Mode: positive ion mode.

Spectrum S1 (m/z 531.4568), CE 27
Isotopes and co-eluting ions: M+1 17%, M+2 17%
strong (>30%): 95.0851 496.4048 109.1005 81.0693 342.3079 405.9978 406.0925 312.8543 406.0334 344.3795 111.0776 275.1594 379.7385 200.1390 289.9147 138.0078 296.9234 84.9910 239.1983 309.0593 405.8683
Tentative composition C33H59N2O3+. This ion alone may not settle the call. It comes off at 557 s.

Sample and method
Sample origin: Helicoverpa armigera
Instrument: Thermo Fusion Tribrid Orbitrap
Sample metadata: treatment: artificial diet with rCanPI-7 protease inhibitor; medium: artificial diet; method: positive mode; material: whole larvae; time: mid response (12-24 h); chromatography: Reversed phase; ACQUITY UPLC HSS T3 (100 x 2.1mm,1.8um)
Study: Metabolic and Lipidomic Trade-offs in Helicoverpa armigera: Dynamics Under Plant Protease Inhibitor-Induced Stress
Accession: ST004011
